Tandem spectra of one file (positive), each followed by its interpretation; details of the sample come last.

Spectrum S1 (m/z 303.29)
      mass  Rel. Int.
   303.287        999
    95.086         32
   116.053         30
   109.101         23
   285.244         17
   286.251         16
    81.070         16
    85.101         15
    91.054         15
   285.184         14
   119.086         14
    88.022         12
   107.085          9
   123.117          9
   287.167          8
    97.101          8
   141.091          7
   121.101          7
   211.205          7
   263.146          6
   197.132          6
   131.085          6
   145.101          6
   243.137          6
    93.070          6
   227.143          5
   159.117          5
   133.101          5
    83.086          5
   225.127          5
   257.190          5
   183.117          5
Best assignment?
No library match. Formula: undetermined. Small ions: 97.101 C7H13+, 95.086 C7H11+, 93.070 C7H9+, 91.054 C7H7+, 85.101 C6H13+, 83.086 C6H11+, 81.070 C6H9+. Possible markers: 91.054 (benzyl or tropylium). tR 589 s.

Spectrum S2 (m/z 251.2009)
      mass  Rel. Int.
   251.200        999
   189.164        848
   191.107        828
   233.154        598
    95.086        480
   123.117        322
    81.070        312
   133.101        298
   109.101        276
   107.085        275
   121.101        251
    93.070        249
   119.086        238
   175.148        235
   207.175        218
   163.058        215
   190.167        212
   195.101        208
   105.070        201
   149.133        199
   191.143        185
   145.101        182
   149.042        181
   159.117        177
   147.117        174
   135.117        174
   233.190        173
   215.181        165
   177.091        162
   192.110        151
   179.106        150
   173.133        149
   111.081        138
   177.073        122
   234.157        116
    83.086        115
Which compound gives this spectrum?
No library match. Formula: undetermined. Small ions: 149.133 C11H17+, 147.117 C11H15+, 135.117 C10H15+, 133.101 C10H13+, 123.117 C9H15+, 121.101 C9H13+, 119.086 C9H11+, 109.101 C8H13+, 107.085 C8H11+, 105.070 C8H9+, 95.086 C7H11+, 93.070 C7H9+, 83.086 C6H11+, 81.070 C6H9+. tR 592 s.

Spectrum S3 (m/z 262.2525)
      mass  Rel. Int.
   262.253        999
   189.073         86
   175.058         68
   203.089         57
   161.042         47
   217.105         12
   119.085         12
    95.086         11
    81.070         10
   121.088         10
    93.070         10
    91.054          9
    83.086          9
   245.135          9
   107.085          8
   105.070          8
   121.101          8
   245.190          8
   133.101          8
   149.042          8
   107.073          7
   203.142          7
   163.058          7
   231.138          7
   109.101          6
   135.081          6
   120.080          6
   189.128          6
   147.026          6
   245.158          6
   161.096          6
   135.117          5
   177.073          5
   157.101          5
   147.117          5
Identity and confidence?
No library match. Formula: undetermined. Small ions: 147.117 C11H15+, 135.117 C10H15+, 133.101 C10H13+, 121.101 C9H13+, 120.080 C8H10N+, 119.085 C9H11+, 109.101 C8H13+, 107.085 C8H11+, 105.070 C8H9+, 95.086 C7H11+, 93.070 C7H9+, 91.054 C7H7+, 83.086 C6H11+, 81.070 C6H9+. tR 591 s.

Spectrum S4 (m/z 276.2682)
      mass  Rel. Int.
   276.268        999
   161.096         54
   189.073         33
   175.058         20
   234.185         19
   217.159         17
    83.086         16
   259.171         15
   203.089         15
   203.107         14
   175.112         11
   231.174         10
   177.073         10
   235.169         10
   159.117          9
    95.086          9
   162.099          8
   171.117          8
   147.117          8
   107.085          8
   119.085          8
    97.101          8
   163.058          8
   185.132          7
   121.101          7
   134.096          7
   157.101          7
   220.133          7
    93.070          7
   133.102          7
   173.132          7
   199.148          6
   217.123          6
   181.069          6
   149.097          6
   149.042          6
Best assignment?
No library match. Formula: undetermined. Small ions: 147.117 C11H15+, 134.096 C9H12N+, 133.102 C10H13+, 121.101 C9H13+, 119.085 C9H11+, 107.085 C8H11+, 97.101 C7H13+, 95.086 C7H11+, 93.070 C7H9+, 83.086 C6H11+. tR 590 s.

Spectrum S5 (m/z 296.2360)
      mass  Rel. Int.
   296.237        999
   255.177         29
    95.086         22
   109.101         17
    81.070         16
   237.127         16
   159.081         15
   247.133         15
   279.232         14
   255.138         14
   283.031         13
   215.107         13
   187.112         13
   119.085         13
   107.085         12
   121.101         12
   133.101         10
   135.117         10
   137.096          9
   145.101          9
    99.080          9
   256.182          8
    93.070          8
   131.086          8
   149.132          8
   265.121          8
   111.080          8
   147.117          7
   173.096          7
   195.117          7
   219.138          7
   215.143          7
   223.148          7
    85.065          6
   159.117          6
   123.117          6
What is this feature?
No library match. Formula: undetermined. Small ions: 159.117 C12H15+, 149.132 C11H17+, 147.117 C11H15+, 145.101 C11H13+, 135.117 C10H15+, 133.101 C10H13+, 131.086 C10H11+, 123.117 C9H15+, 121.101 C9H13+, 119.085 C9H11+, 109.101 C8H13+, 107.085 C8H11+, 95.086 C7H11+, 93.070 C7H9+, 81.070 C6H9+. tR 593 s.

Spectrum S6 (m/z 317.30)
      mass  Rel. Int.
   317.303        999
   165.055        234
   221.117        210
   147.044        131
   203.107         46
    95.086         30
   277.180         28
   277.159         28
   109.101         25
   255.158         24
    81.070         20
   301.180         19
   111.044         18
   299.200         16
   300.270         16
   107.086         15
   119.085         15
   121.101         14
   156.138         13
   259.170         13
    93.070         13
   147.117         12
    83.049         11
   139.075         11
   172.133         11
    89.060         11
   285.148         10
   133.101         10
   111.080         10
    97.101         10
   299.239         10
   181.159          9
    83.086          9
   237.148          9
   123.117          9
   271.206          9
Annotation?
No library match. Formula: undetermined. Small ions: 109.101 C8H13+, 107.086 C8H11+, 95.086 C7H11+, 93.070 C7H9+, 81.070 C6H9+. tR 601 s.

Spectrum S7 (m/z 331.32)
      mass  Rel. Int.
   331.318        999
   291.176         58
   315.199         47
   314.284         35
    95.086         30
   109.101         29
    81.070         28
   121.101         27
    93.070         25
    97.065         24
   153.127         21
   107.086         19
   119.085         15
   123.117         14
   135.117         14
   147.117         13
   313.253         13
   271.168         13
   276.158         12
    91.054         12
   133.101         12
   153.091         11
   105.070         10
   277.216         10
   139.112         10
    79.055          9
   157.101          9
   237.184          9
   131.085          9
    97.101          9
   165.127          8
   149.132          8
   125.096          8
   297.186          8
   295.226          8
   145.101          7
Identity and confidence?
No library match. Formula: undetermined. Small ions: 131.085 C10H11+, 123.117 C9H15+, 121.101 C9H13+, 119.085 C9H11+, 109.101 C8H13+, 107.086 C8H11+, 105.070 C8H9+, 97.101 C7H13+, 95.086 C7H11+, 93.070 C7H9+, 91.054 C7H7+, 81.070 C6H9+, 79.055 C6H7+. Possible markers: 91.054 (benzyl or tropylium). tR 604 s.

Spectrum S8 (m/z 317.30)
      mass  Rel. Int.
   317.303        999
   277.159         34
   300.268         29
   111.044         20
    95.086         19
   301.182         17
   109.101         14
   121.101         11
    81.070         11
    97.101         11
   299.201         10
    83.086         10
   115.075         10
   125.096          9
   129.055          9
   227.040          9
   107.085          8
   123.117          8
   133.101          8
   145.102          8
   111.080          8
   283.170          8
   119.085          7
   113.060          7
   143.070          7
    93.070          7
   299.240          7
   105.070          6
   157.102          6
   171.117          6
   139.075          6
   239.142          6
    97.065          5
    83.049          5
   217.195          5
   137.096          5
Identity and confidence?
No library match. Formula: undetermined. Small ions: 109.101 C8H13+, 107.085 C8H11+, 105.070 C8H9+, 97.101 C7H13+, 95.086 C7H11+, 93.070 C7H9+, 83.086 C6H11+, 81.070 C6H9+. tR 595 s.

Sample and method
Source given for the study: environmental samples
Mass spectrometer: Q Exactive
Study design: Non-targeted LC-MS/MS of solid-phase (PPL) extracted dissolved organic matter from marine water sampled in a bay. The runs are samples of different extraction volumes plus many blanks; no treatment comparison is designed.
Preparation in this study: Seawater extracted on PPL solid-phase cartridges, eluted with methanol; LC-MS/MS in positive mode on a Q Exactive.
Extract: PPL solid-phase extraction
Material: seawater dissolved organic matter
Method: positive mode
Dataset: Marine DOM Hawaii K-Bay Survey
Accession: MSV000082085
